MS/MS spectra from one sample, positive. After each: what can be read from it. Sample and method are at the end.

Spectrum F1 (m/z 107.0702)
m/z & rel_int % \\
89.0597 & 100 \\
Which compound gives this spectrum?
Tentatively Diethylene glycol, OCCOCCO (C4H10O3, [M+H]+). Class: Organooxygen compounds. (p = 0.69). Eluted at 42.8 min.
Assigned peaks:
  m/z 89.0597 C4H9O2+ (H2O lost)
Structure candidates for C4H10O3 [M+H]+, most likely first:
  0.69 Diethylene glycol, OCCOCCO
  0.31 something else

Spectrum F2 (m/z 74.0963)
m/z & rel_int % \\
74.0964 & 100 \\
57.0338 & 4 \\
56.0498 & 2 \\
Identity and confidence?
Best ion formula, uncertain: C4H12N+. Eluted at 42.8 min.

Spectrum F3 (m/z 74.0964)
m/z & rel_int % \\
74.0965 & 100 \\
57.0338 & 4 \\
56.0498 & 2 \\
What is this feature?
Best ion formula, uncertain: C4H12N+. Eluted at 43.0 min.

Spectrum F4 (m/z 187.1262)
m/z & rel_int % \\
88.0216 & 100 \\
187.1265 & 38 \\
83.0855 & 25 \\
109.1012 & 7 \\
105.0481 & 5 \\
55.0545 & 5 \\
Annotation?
[M+H]+ of C9H18N2S, probably 3-cyclohexyl-1,1-dimethylthiourea, CN(C)C(=S)NC1CCCCC1. (p = 0.74). Eluted at 43.0 min.
Assigned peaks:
  m/z 187.1265 precursor
  m/z 109.1012 C8H13+ (CH6N2S lost)
  m/z 105.0481 C3H9N2S+ (C6H10 lost)
  m/z 88.0216 C3H6NS+ (C6H13N lost)
  m/z 83.0855 C6H11+
  m/z 55.0545 C4H7+
Structure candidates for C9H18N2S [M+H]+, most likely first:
  0.74 3-cyclohexyl-1,1-dimethylthiourea, CN(C)C(=S)NC1CCCCC1
  0.26 something else

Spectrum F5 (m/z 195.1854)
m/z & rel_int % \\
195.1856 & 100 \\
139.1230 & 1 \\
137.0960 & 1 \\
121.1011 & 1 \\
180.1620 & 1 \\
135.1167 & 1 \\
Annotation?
Best ion formula, uncertain: C12H23N2+. (p = 0.67). Eluted at 43.0 min.
Assigned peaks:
  m/z 195.1856 precursor
  m/z 139.1230 C8H15N2+ (C4H8 lost)
  m/z 135.1167 C10H15+ (C2H8N2 lost)
  m/z 121.1011 C9H13+ (C3H10N2 lost)

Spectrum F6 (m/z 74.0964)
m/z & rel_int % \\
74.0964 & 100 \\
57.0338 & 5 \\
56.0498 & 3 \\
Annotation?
Best ion formula, uncertain: C4H12N+. Eluted at 43.1 min.

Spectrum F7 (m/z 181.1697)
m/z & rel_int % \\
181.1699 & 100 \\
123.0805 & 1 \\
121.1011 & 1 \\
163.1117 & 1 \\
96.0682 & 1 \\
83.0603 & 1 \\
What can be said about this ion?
Composition C11H21N2+; not identified further. This scan alone may not settle the call. (p = 0.91). Eluted at 43.1 min.
Assigned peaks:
  m/z 181.1699 precursor
  m/z 121.1011 C9H13+ (C2H8N2 lost)
  m/z 83.0603 C4H7N2+ (C7H14 lost)

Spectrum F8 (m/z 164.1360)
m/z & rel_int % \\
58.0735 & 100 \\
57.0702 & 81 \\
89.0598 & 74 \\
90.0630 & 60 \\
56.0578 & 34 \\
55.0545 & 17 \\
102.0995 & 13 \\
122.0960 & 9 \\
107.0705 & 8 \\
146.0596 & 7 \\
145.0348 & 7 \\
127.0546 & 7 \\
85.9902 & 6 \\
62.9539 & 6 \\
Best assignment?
Not annotated. Eluted at 43.1 min.

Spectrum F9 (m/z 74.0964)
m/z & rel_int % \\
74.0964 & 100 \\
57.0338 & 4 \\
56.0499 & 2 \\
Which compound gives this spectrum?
Best ion formula, uncertain: C4H12N+. Eluted at 43.2 min.

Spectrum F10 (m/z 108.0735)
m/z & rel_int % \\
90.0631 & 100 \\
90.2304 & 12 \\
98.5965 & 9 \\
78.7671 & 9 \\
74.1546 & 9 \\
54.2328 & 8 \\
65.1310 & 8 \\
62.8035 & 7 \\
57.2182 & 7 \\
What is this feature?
Best ion formula, uncertain: C4H11O3+. The selected precursor is its M+1 isotope peak. Eluted at 43.2 min.

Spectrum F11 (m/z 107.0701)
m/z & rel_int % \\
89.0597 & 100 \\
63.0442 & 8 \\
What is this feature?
C4H11O3+; most likely C4H10O3 as [M+H]+. No structure assigned. (p = 0.77). Eluted at 43.3 min.
Assigned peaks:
  m/z 89.0597 C4H9O2+ (H2O lost)
  m/z 63.0442 C2H7O2+ (C2H4O lost)
Structure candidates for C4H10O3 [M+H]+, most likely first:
  0.41 Diethylene glycol, OCCOCCO
  0.18 1,2,4-Butanetriol, OCCC(O)CO
  0.08 3-methoxypropane-1,2-diol, COCC(O)CO
  0.33 something else

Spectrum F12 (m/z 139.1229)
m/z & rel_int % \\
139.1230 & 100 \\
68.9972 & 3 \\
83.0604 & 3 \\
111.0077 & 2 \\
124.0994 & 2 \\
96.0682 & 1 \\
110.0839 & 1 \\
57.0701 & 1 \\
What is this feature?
Best ion formula, uncertain: C8H15N2+. (p = 0.60). Eluted at 43.3 min.
Assigned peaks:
  m/z 139.1230 precursor
  m/z 83.0604 C4H7N2+ (C4H8 lost)
  m/z 57.0701 C4H9+ (C4H6N2 lost)
Structure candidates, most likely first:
  0.07 5-tert-butyl-2-methyl-1H-imidazole, Cc1ncc(C(C)(C)C)[nH]1 as [M+H]+
  0.03 C4mim, CCCCn1cc[n+](C)c1 as [M]+
  0.90 something else

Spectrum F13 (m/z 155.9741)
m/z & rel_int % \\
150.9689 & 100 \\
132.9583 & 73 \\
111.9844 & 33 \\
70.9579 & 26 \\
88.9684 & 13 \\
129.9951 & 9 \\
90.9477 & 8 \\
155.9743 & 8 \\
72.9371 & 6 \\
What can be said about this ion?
Reads as inorganic or metal-containing ion. (p = 0.80). Eluted at 43.3 min.

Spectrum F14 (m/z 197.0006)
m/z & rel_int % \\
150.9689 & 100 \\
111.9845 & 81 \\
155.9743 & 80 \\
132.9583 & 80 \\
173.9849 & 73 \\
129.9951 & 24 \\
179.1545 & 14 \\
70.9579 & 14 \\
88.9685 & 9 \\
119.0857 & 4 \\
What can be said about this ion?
Reads as inorganic or metal-containing ion. (p = 0.80). Eluted at 43.3 min.

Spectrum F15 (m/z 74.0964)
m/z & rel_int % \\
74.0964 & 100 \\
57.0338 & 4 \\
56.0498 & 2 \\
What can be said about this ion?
Best ion formula, uncertain: C4H12N+. Eluted at 43.3 min.

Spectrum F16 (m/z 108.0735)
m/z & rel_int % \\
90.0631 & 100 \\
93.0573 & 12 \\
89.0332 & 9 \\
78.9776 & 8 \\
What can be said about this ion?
Best ion formula, uncertain: C4H11O3+. The selected precursor is its M+1 isotope peak. Eluted at 43.4 min.

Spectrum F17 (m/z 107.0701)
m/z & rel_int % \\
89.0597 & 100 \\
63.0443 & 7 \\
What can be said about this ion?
[M+H]+ of C4H10O3, probably Diethylene glycol, OCCOCCO. Class: Organooxygen compounds. (p = 0.71). Eluted at 43.5 min.
Assigned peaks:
  m/z 89.0597 C4H9O2+ (H2O lost)
  m/z 63.0443 C2H7O2+ (C2H4O lost)
Structure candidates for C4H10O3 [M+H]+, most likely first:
  0.71 Diethylene glycol, OCCOCCO
  0.29 something else

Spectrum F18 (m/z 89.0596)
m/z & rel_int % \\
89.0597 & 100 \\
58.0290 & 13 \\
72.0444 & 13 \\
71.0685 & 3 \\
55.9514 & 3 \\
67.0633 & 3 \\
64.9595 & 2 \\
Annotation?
Best ion formula, uncertain: C4H9O2+. This ion alone may not settle the call. Eluted at 43.6 min.

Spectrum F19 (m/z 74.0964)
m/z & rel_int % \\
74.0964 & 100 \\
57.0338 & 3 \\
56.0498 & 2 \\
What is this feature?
Composition C4H12N+; not identified further. Eluted at 43.6 min.

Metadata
Organism or sample type: Mus musculus
Mass spectrometer: Thermo Exactive Plus Orbitrap
This injection: treatment: medium control (no LPS, complete medium); genotype: wild type; material: bone marrow-derived macrophages; method: HILIC, positive mode; time: 9 h; chromatography: HILIC; XBridge BEH Amide (150 x 2.1mm, 2.5um)
Dataset: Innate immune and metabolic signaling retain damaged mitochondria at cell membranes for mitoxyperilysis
